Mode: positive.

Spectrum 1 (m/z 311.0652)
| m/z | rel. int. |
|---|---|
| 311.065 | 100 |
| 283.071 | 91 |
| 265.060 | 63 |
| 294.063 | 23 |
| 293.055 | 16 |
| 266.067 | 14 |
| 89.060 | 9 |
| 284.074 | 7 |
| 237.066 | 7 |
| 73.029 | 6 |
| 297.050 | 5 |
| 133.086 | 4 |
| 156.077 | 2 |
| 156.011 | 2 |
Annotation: C16H11N2O5+; most likely C16H10N2O5 as [M+H]+. No structure assigned. (p = 0.83). RT = 3.2 min.
Peak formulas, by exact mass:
311.065 = precursor
297.050 = C15H9N2O5+ loss of CH2
294.063 = C16H10N2O4+•
293.055 = C16H9N2O4+ loss of H2O
283.071 = C15H11N2O4+ loss of CO
265.060 = C15H9N2O3+ loss of CH2O2
237.066 = C14H9N2O2+ loss of C2H2O3

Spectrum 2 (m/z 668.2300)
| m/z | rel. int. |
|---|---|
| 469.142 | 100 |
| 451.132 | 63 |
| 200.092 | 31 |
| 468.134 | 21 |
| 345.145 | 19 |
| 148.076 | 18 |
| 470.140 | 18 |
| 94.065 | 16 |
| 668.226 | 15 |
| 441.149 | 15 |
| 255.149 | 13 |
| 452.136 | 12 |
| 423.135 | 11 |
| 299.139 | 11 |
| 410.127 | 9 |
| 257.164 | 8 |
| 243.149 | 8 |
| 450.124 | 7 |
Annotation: Candidate ion formulas, none certain: C29H38N3O15+ 0.32. Fragments with one fitting formula: 94.065 C6H8N+. RT = 3.3 min

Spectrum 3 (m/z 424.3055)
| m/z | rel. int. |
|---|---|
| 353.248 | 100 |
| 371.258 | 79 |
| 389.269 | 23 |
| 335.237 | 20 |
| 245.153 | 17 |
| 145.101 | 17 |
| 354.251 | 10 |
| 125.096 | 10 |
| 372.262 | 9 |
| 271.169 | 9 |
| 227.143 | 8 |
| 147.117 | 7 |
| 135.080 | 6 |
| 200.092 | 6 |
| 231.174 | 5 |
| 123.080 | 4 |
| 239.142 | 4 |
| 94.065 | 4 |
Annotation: Likely CC(CCC(=O)O)C1CCC2C3C(=O)C(O)C4CC(O)CCC4(C)C3CCC12C or a close isomer (C24H38O5, [M+NH4]+). Class: Steroids and steroid derivatives. (p = 0.71). RT = 3.4 min.
Structure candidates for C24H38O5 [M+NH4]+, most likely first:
CC(CCC(=O)O)C1CCC2C3C(=O)C(O)C4CC(O)CCC4(C)C3CCC12C, p=0.14
other, p=0.86
Peak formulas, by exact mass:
389.269 = C24H37O4+ loss of H2O + NH3
371.258 = C24H35O3+ loss of 2 H2O + NH3
353.248 = C24H33O2+ loss of H9NO3
335.237 = C24H31O+ loss of H11NO4
231.174 = C16H23O+
227.143 = C16H19O+
200.092 = C9H14NO4+
147.117 = C11H15+
145.101 = C11H13+
135.080 = C9H11O+
125.096 = C8H13O+
123.080 = C8H11O+

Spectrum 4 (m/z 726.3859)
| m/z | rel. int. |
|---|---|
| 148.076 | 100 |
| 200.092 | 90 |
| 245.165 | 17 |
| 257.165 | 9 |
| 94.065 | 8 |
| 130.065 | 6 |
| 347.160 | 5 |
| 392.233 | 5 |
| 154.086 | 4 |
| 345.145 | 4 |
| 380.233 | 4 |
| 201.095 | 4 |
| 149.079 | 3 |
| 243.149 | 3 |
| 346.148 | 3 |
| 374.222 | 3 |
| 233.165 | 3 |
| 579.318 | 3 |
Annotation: Fragments with one fitting formula: 130.065 C9H8N+, 94.065 C6H8N+. RT = 3.4 min

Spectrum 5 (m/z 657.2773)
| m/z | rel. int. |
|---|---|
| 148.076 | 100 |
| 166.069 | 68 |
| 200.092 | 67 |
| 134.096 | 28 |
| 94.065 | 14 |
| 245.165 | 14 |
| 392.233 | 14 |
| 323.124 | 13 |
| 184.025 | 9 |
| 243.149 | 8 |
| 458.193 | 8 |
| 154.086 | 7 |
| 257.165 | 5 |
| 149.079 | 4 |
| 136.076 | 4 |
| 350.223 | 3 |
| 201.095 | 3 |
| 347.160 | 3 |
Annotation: Fragments with one fitting formula: 154.086 C8H12NO2+, 134.096 C9H12N+, 94.065 C6H8N+. RT = 3.4 min

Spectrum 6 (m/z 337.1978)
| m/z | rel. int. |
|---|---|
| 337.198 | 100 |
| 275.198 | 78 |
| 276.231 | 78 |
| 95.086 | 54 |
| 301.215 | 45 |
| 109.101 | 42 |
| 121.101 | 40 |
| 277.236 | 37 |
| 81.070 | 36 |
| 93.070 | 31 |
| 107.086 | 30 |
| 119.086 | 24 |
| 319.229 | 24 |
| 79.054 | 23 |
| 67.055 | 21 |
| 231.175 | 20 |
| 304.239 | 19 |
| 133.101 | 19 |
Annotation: C17H30NaO5+; most likely C17H30O5 as [M+Na]+. No structure assigned. This ion alone may not settle the call. (p = 0.81). RT = 3.4 min.
Peak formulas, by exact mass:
337.198 = precursor
275.198 = C16H28NaO2+ loss of CH2O3
231.175 = C16H23O+
133.101 = C10H13+
121.101 = C9H13+
119.086 = C9H11+
109.101 = C8H13+
107.086 = C8H11+
95.086 = C7H11+
93.070 = C7H9+
81.070 = C6H9+
79.054 = C6H7+
67.055 = C5H7+

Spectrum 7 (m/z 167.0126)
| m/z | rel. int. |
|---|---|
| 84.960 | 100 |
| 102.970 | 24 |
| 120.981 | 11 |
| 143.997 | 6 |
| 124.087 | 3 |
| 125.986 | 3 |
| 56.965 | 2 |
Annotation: Reads as inorganic or metal-containing ion. (p = 0.80). RT = 3.5 min

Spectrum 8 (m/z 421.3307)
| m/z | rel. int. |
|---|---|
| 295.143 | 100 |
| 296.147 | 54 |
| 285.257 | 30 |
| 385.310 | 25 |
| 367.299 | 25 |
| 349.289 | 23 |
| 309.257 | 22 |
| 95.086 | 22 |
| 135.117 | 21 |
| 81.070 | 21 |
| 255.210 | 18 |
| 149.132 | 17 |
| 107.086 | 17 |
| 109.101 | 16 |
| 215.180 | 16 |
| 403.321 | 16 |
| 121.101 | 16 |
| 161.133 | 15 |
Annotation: C26H45O4+; most likely C26H44O4 as [M+H]+. No structure assigned. Class: Steroids and steroid derivatives. (p = 0.75). RT = 3.5 min.
Peak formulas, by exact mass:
403.321 = C26H43O3+ loss of H2O
385.310 = C26H41O2+ loss of 2 H2O
367.299 = C26H39O+ loss of 3 H2O
349.289 = C26H37+ loss of H8O4
309.257 = C23H33+
285.257 = C21H33+
215.180 = C16H23+
161.133 = C12H17+
149.132 = C11H17+
135.117 = C10H15+
121.101 = C9H13+
109.101 = C8H13+
107.086 = C8H11+
95.086 = C7H11+
81.070 = C6H9+

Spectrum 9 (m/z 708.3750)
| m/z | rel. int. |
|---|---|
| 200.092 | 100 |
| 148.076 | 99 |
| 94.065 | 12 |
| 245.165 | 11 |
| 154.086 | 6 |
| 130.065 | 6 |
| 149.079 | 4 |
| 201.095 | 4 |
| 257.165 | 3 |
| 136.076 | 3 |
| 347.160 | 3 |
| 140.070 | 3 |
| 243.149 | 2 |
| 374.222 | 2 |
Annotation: Fragments with one fitting formula: 154.086 C8H12NO2+, 130.065 C9H8N+, 94.065 C6H8N+. RT = 3.5 min

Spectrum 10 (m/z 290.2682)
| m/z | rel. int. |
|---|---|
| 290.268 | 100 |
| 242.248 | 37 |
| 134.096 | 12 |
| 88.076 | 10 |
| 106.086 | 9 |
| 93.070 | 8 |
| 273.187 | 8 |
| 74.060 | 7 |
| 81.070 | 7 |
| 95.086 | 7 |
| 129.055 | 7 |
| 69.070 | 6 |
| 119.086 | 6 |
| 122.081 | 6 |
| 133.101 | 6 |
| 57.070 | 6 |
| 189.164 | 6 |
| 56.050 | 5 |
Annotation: Tentative composition C16H36NO3+. (p = 0.84). RT = 3.5 min.
Structure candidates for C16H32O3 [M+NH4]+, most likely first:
16-hydroxypalmitic acid, O=C(O)CCCCCCCCCCCCCCCO, p=0.07
hydroxyhexadecanoate, CCCCCCCCCCCCCCC(O)C(=O)O, p=0.03
other, p=0.90
Peak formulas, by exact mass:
290.268 = precursor
242.248 = C15H32NO+ loss of CH4O2
133.101 = C10H13+
122.081 = C4H12NO3+
119.086 = C9H11+
106.086 = C4H12NO2+
95.086 = C7H11+
93.070 = C7H9+
88.076 = C4H10NO+
81.070 = C6H9+
74.060 = C3H8NO+
69.070 = C5H9+
57.070 = C4H9+
56.050 = C3H6N+

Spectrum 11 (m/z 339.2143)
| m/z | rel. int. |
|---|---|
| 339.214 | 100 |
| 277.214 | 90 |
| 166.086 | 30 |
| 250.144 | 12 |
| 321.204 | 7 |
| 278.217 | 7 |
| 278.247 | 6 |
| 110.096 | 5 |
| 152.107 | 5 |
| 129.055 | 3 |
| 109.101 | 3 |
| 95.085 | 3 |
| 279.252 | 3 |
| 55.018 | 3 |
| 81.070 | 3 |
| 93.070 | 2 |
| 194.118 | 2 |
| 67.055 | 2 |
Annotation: Fragments with one fitting formula: 152.107 C9H14NO+, 110.096 C7H12N+. RT = 3.5 min

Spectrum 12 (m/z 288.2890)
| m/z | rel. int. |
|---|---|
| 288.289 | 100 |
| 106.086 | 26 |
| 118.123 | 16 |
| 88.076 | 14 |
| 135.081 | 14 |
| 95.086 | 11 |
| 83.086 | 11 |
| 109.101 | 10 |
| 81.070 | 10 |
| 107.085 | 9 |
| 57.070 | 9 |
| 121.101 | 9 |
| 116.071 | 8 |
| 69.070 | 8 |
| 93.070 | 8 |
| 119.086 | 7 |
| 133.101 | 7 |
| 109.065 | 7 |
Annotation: Tentative composition C17H38NO2+. (p = 0.66). RT = 3.6 min.
Structure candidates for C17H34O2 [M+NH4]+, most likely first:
FA 17:0, CCCCCCCCCCCCCCCCC(=O)O, p=0.10
Methyl hexadecanoate, CCCCCCCCCCCCCCCC(=O)OC, p=0.03
other, p=0.87
Peak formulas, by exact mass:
288.289 = precursor
121.101 = C9H13+
118.123 = C6H16NO+
109.101 = C8H13+
107.085 = C8H11+
106.086 = C4H12NO2+
95.086 = C7H11+
93.070 = C7H9+
88.076 = C4H10NO+
83.086 = C6H11+
81.070 = C6H9+
69.070 = C5H9+
57.070 = C4H9+

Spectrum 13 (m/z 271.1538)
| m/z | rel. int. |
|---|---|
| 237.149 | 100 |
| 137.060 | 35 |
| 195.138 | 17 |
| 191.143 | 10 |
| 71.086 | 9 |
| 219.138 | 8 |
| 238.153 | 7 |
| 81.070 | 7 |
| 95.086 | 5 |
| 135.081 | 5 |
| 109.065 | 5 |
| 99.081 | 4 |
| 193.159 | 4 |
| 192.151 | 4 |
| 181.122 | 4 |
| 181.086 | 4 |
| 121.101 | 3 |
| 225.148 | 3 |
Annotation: Tentative composition C14H23O5+. RT = 3.6 min

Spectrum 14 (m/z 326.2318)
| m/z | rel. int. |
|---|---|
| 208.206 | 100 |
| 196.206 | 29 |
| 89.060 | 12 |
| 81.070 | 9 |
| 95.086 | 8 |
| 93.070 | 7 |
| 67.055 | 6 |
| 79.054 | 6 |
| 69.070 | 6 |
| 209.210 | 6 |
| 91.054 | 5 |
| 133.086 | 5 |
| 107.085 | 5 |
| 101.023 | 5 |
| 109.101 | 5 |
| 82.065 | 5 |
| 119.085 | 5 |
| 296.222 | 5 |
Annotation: A weak lead: Cer 18:2;O4, C18H33NO5, [M+H-H2O]+. (p = 0.93). RT = 3.6 min.
Peak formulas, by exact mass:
296.222 = C17H30NO3+ loss of CH2O
208.206 = C14H26N+
196.206 = C13H26N+
119.085 = C9H11+
109.101 = C8H13+
107.085 = C8H11+
101.023 = C4H5O3+
95.086 = C7H11+
93.070 = C7H9+
91.054 = C7H7+
82.065 = C5H8N+
81.070 = C6H9+
79.054 = C6H7+
69.070 = C5H9+
67.055 = C5H7+

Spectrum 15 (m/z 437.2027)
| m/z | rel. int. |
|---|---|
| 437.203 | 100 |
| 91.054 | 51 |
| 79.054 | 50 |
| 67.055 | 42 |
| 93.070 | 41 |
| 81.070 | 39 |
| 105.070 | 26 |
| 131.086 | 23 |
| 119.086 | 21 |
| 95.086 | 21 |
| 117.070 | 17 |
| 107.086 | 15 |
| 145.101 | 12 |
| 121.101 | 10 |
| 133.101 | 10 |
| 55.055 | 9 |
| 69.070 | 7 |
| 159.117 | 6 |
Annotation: Candidate ion formulas, none certain: C19H33O11+ 0.59; C20H29N4O7+ 0.32. If right, neutral C19H32O11, [M+H]+. Under C19H33O11+: main product ions: 159.117 C12H15+, 145.101 C11H13+, 133.101 C10H13+, 131.086 C10H11+, 121.101 C9H13+, 119.086 C9H11+, 117.070 C9H9+, 107.086 C8H11+, 105.070 C8H9+, 95.086 C7H11+, 93.070 C7H9+, 91.054 C7H7+, 81.070 C6H9+, 79.054 C6H7+, 69.070 C5H9+, 67.055 C5H7+, 55.055 C4H7+. RT = 3.6 min

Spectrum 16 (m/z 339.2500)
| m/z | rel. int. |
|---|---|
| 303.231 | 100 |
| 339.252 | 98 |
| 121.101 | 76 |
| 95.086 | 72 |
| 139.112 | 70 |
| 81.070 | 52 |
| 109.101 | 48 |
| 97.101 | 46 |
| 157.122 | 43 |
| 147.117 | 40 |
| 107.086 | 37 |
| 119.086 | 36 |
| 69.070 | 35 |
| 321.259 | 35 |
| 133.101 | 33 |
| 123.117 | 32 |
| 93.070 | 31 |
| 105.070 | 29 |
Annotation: [M+Na]+ of C18H36O4; a weak lead is 9,10-Dihydroxystearic acid, CCCCCCCCC(O)C(O)CCCCCCCC(=O)O or something close to it. A better scan would help confirm this. (p = 0.58). RT = 3.7 min.
Structure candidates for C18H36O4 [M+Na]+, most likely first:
9,10-Dihydroxystearic acid, CCCCCCCCC(O)C(O)CCCCCCCC(=O)O, p=0.18
9,18-dihydroxyoctadecanoic acid, O=C(O)CCCCCCCC(O)CCCCCCCCCO, p=0.04
10,11-dihydroxy stearic acid, CCCCCCCC(O)C(O)CCCCCCCCC(=O)O, p=0.03
other, p=0.75
Peak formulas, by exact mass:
339.252 = precursor
157.122 = C9H17O2+
147.117 = C11H15+
139.112 = C9H15O+
133.101 = C10H13+
123.117 = C9H15+
121.101 = C9H13+
119.086 = C9H11+
109.101 = C8H13+
107.086 = C8H11+
105.070 = C8H9+
97.101 = C7H13+
95.086 = C7H11+
93.070 = C7H9+
81.070 = C6H9+
69.070 = C5H9+

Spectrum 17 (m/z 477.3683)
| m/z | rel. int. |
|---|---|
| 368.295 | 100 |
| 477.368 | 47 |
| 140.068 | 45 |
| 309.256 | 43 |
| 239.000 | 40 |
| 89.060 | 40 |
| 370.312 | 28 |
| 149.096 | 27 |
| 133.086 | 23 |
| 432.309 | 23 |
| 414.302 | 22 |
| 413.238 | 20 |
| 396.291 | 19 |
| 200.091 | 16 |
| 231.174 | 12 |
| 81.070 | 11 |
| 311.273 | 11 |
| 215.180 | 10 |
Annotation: Precursor loses C2H7N to 432.309. Fragments with one fitting formula: 149.096 C10H13O+, 133.086 C6H13O3+, 89.060 C4H9O2+, 81.070 C6H9+. Possible markers: 133.086 (polyethylene glycol unit), 89.060 (polyethylene glycol unit). RT = 3.7 min

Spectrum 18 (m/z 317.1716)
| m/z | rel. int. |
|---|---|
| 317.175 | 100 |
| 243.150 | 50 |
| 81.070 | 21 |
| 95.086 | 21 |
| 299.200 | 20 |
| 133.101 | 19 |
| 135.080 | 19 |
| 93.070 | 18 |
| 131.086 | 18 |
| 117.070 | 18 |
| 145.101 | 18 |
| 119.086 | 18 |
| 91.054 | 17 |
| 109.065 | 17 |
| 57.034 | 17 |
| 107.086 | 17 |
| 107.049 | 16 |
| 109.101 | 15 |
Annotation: Fragments with one fitting formula: 145.101 C11H13+, 133.101 C10H13+, 131.086 C10H11+, 119.086 C9H11+, 117.070 C9H9+, 109.101 C8H13+, 109.065 C7H9O+, 107.086 C8H11+, 107.049 C7H7O+, 95.086 C7H11+, 93.070 C7H9+, 91.054 C7H7+, 81.070 C6H9+, 57.034 C3H5O+. Possible markers: 91.054 (benzyl or tropylium). RT = 3.7 min

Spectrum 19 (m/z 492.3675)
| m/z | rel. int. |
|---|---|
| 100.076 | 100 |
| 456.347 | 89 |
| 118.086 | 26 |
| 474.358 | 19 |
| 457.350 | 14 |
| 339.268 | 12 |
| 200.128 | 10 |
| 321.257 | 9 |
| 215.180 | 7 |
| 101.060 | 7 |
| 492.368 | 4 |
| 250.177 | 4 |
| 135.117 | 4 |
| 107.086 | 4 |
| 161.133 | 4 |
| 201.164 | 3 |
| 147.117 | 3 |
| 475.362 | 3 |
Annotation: Likely Val-DCA, CC(C)C(NC(=O)CCC(C)C1CCC2C3CCC4CC(O)CCC4(C)C3CC(O)C12C)C(=O)O or a close isomer (C29H49NO5, [M+H]+). (p = 0.72). RT = 3.7 min.
Peak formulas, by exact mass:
492.368 = precursor
474.358 = C29H48NO4+ loss of H2O
456.347 = C29H46NO3+ loss of 2 H2O
215.180 = C16H23+
200.128 = C10H18NO3+
118.086 = C5H12NO2+
101.060 = C5H9O2+
100.076 = C5H10NO+

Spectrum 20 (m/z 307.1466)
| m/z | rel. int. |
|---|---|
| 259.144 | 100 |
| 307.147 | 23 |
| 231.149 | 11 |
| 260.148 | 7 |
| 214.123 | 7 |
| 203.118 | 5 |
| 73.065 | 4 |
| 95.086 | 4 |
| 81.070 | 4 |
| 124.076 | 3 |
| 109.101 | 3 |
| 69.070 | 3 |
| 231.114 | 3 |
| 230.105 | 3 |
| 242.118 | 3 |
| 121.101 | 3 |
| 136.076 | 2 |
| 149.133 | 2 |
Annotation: C16H23N2O2S+; most likely C16H22N2O2S as [M+H]+. No structure assigned. (p = 0.77). RT = 3.7 min.
Peak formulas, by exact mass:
307.147 = precursor
259.144 = C15H19N2O2+ loss of CH4S
231.149 = C14H19N2O+ loss of C2H4OS
214.123 = C14H16NO+ loss of C2H7NOS
203.118 = C12H15N2O+
95.086 = C7H11+
73.065 = C4H9O+

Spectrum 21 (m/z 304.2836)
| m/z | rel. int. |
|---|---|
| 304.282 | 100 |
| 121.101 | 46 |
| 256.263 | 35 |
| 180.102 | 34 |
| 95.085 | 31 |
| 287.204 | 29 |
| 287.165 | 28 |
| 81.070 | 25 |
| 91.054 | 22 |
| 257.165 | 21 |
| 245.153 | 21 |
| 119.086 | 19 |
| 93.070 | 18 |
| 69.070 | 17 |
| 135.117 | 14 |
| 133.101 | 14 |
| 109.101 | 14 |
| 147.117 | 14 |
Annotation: Fragments with one fitting formula: 95.085 C7H11+, 93.070 C7H9+, 91.054 C7H7+, 81.070 C6H9+, 69.070 C5H9+. Possible markers: 91.054 (benzyl or tropylium). RT = 3.7 min

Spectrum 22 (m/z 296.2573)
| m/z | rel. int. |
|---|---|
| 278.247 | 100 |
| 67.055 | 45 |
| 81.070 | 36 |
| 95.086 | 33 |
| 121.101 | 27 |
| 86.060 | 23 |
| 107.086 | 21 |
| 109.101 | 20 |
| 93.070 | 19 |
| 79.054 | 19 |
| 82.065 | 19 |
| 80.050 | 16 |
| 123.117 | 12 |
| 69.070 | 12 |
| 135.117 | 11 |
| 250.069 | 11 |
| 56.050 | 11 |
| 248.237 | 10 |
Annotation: A weak lead: SPB 18:3;O2, C18H33NO2, [M+H]+. (p = 0.61). RT = 3.8 min.
Peak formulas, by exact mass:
278.247 = C18H32NO+ loss of H2O
248.237 = C17H30N+ loss of CH4O2
135.117 = C10H15+
123.117 = C9H15+
121.101 = C9H13+
109.101 = C8H13+
107.086 = C8H11+
95.086 = C7H11+
93.070 = C7H9+
86.060 = C4H8NO+
82.065 = C5H8N+
81.070 = C6H9+
80.050 = C5H6N+
79.054 = C6H7+
69.070 = C5H9+
67.055 = C5H7+
56.050 = C3H6N+

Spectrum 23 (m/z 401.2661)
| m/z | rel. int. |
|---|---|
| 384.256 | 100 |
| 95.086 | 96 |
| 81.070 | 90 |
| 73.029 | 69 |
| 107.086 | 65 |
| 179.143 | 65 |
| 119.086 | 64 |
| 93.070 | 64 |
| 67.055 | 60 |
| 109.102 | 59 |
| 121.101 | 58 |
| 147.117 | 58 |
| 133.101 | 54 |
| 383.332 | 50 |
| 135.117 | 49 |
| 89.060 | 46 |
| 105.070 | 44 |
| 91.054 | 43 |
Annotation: Fragments with one fitting formula: 147.117 C11H15+, 135.117 C10H15+, 133.101 C10H13+, 121.101 C9H13+, 119.086 C9H11+, 109.102 C8H13+, 107.086 C8H11+, 105.070 C8H9+, 95.086 C7H11+, 93.070 C7H9+, 91.054 C7H7+, 89.060 C4H9O2+, 81.070 C6H9+, 73.029 C3H5O2+, 67.055 C5H7+. Possible markers: 91.054 (benzyl or tropylium), 89.060 (polyethylene glycol unit). RT = 3.8 min

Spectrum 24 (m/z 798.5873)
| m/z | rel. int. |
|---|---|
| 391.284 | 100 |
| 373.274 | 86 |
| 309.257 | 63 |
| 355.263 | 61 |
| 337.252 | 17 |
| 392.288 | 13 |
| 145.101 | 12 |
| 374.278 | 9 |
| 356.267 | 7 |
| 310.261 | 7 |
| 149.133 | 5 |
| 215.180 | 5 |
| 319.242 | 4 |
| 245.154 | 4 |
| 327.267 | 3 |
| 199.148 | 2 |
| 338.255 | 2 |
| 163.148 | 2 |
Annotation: Likely 12-Ketolithocholic acid, CC(CCC(=O)O)C1CCC2C3CCC4CC(O)CCC4(C)C3CC(=O)C12C or a close isomer (C24H38O4, [2M+NH4]+). This ion alone may not settle the call. (p = 0.78). RT = 3.8 min.
Peak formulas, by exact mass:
391.284 = C24H39O4+
373.274 = C24H37O3+
355.263 = C24H35O2+
337.252 = C24H33O+
319.242 = C24H31+
309.257 = C23H33+
215.180 = C16H23+
149.133 = C11H17+
145.101 = C11H13+

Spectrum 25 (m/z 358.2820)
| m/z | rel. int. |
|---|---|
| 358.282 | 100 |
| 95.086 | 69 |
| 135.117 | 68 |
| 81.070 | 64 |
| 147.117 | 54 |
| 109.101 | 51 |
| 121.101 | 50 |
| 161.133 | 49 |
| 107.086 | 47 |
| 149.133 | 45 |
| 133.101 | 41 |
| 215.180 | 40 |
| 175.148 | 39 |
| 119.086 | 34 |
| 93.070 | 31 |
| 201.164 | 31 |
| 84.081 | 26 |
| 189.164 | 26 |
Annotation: Fragments with one fitting formula: 161.133 C12H17+, 149.133 C11H17+, 147.117 C11H15+, 135.117 C10H15+, 133.101 C10H13+, 121.101 C9H13+, 119.086 C9H11+, 109.101 C8H13+, 107.086 C8H11+, 95.086 C7H11+, 93.070 C7H9+, 84.081 C5H10N+, 81.070 C6H9+. Possible markers: 84.081 (lysine or pipecolate immonium). RT = 3.8 min

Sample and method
Source given for the study: environmental samples
Instrument: Q Exactive
Preparation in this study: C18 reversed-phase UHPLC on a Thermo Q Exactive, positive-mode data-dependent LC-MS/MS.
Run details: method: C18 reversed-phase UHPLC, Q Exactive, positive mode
Project: EMP 500 Metabolomics
Repository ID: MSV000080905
